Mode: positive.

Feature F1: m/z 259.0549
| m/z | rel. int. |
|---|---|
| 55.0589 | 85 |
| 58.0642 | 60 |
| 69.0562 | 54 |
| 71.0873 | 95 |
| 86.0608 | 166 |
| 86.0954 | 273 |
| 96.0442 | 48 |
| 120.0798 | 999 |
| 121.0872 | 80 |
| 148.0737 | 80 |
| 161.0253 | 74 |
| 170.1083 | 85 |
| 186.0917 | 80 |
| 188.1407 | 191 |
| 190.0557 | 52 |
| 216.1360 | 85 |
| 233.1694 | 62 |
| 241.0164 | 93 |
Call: Low-mass fragments fit 86.0608 C4H8NO+, 58.0642 C3H8N+. It comes off at 1.4 min.

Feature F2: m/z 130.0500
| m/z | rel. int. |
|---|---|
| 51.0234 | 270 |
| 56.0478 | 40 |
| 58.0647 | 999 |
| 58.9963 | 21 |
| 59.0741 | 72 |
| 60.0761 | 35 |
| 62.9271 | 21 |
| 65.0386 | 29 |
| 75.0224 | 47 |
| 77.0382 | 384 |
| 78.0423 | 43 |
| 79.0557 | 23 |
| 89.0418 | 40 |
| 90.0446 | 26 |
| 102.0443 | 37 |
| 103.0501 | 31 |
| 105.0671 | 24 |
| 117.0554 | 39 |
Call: Likely formula C5H7NO3 ([M+H]+, ion C5H8NO3+). A better scan would help confirm this. (p = 0.73). It comes off at 1.6 min.
Candidates for C5H7NO3 [M+H]+, with the chance of each: 0.04 4-Oxoproline, O=C1CNC(C(=O)O)C1; 0.03 Pyroglutamic acid, O=C1CCC(C(=O)O)N1; 0.03 3-aminooxane-2,6-dione, NC1CCC(=O)OC1=O; 0.90 none of these
Peaks: 51.0234 C4H3+; 56.0478 C3H6N+; 58.0647 C3H8N+

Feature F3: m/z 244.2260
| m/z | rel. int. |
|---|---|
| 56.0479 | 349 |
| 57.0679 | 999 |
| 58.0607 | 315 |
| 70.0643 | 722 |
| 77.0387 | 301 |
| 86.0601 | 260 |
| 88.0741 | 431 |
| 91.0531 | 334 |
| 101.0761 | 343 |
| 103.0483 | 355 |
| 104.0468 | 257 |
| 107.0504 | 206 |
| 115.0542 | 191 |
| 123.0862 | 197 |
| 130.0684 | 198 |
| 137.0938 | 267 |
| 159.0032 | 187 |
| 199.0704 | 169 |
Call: Likely formula C14H29NO2 ([M+H]+, ion C14H30NO2+). Much of the strong signal is not assigned to this ion. It comes off at 1.8 min.

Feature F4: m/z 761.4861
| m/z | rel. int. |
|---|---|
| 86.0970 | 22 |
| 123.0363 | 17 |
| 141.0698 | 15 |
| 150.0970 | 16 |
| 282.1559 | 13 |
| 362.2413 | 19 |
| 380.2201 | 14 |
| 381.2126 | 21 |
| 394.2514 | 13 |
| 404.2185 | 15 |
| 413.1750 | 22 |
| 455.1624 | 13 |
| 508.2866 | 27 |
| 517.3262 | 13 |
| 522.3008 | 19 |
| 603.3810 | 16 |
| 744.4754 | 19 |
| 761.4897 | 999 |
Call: Low-mass fragments fit 141.0698 C11H9+, 86.0970 C5H12N+. Often a marker: 86.0970 (leucine or isoleucine immonium); isomers are possible. It comes off at 1.8 min.

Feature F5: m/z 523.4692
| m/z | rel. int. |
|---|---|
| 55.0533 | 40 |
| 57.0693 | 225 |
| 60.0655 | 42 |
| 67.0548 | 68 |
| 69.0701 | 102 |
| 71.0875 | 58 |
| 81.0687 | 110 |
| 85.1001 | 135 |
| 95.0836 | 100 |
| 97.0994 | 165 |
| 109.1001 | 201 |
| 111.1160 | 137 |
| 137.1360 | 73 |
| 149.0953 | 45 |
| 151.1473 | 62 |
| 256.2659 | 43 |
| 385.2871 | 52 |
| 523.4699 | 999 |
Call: Formula candidates: C33H63O4+ 0.79. If right, neutral C33H62O4, [M+H]+. Under C33H63O4+: peaks explained: 151.1473 C11H19+, 149.0953 C10H13O+, 111.1160 C8H15+, 109.1001 C8H13+, 97.0994 C7H13+, 95.0836 C7H11+, 85.1001 C6H13+, 81.0687 C6H9+, 69.0701 C5H9+, 67.0548 C5H7+, 57.0693 C4H9+, 55.0533 C4H7+. It comes off at 2.2 min.

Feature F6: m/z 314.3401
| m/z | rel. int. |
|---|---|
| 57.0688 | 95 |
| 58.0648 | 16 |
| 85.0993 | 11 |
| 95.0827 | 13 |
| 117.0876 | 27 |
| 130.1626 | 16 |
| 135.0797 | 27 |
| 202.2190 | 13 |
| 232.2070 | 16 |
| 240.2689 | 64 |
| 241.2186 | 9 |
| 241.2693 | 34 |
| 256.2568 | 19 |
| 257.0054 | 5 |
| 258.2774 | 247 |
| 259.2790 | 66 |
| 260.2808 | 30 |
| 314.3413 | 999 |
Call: Mass differences fit C4H8 to 258.2774. Formula candidates: C20H44NO+ 0.77. If right, neutral C20H43NO, [M+H]+. Under C20H44NO+: assigned ions: 258.2774 C16H36NO+, 240.2689 C16H34N+, 85.0993 C6H13+, 58.0648 C3H8N+, 57.0688 C4H9+. It comes off at 2.6 min.

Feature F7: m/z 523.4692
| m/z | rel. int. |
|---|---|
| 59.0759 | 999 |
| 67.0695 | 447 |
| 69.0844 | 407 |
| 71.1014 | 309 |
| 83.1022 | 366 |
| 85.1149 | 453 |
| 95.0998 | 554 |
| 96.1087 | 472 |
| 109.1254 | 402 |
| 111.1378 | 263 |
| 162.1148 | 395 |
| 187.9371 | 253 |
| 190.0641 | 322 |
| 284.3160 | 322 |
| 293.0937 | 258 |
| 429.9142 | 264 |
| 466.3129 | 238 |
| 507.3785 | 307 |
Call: Composition C33H63O4+; not identified further. A better scan would help confirm this. It comes off at 2.8 min.

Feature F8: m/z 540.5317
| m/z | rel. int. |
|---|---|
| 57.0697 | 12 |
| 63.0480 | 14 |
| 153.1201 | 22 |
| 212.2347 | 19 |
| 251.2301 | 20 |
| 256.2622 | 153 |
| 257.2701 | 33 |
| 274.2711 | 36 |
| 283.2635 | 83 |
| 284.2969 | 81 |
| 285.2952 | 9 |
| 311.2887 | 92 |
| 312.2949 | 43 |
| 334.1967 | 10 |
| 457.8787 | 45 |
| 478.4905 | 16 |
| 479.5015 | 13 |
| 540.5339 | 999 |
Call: Composition C34H70NO3+; not identified further. A better scan would help confirm this. (p = 0.93). It comes off at 3.9 min.
Peaks: 57.0697 C4H9+; 212.2347 C14H30N+; 256.2622 C16H34NO+; 274.2711 C16H36NO2+; 283.2635 C18H35O2+; 540.5339 C34H70NO3+ precursor

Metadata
Species: Antarctic bacteria
Instrument: Agilent QTOF
Treatment: sodium nitroprusside (SNP)
Medium: CGA
Study: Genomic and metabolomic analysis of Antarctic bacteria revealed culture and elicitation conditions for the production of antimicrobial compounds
